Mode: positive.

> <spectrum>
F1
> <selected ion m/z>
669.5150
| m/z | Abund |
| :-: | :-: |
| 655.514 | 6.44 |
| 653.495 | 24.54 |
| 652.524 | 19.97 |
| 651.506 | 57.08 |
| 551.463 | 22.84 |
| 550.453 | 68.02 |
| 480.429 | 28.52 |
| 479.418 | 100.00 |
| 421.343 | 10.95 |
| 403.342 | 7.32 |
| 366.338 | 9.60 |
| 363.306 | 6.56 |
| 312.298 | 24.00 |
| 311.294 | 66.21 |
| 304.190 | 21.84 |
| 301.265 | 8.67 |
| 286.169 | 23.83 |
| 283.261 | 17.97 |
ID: Losses from the precursor: H2O to 651.506. Tentative formulas, best first: C41H69N2O5+ 0.09; C36H69N4O7+ 0.08. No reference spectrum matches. Elutes at 1948 s.

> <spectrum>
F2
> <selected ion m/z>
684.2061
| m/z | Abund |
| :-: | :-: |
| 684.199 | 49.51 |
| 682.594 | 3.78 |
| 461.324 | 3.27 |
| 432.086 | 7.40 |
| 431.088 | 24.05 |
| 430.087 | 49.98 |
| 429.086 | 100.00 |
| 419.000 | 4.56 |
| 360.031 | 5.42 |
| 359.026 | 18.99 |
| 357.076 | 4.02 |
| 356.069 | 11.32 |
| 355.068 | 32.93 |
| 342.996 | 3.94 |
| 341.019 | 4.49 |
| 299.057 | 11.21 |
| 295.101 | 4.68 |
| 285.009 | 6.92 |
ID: Reads as siloxane background ion. Elutes at 1958 s.

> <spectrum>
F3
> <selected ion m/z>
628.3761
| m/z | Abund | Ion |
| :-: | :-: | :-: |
| 628.372 | 100.00 | precursor |
| 626.536 | 3.44 |  |
| 625.501 | 1.31 |  |
| 611.444 | 1.31 |  |
| 517.237 | 1.20 |  |
| 516.239 | 4.30 |  |
| 415.253 | 2.53 | C24H35N2O4+ |
| 405.132 | 10.33 |  |
| 404.126 | 23.62 | C22H18N3O5+ |
| 355.084 | 1.26 |  |
| 347.112 | 0.99 |  |
| 329.309 | 1.88 |  |
| 327.391 | 1.27 |  |
| 298.219 | 0.93 |  |
| 285.278 | 1.88 | C18H37O2+ |
| 283.267 | 0.91 |  |
| 136.046 | 3.71 |  |
| 134.056 | 5.44 | C3H8N3O3+ |
ID: Likely Bemotrizinol, CCCCC(CC)COc1ccc(-c2nc(-c3ccc(OC)cc3)nc(-c3ccc(OCC(CC)CCCC)cc3O)n2)c(O)c1 or a close isomer (C38H49N3O5, [M+H]+). Class: Phenol ethers. Elutes at 1999 s.
Structure candidates for C38H49N3O5 [M+H]+, most likely first: Bemotrizinol, CCCCC(CC)COc1ccc(-c2nc(-c3ccc(OC)cc3)nc(-c3ccc(OCC(CC)CCCC)cc3O)n2)c(O)c1 (0.34) | CCCCC(CC)COc1cc(O)cc(-c2nc(-c3ccc(OC)cc3)nc(-c3ccc(OCC(CC)CCCC)cc3O)n2)c1 (0.05) | none of these (0.61)

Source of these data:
Species: Bacteria (unidentified marine isolate)
Instrument: micrOTOF-Q II
Sample: insecticidal activity class: C; medium: A1 liquid medium; method: C18 reverse phase, ESI positive, micrOTOF-Q II; material: bacterial culture extract; extract: ethyl acetate
Dataset: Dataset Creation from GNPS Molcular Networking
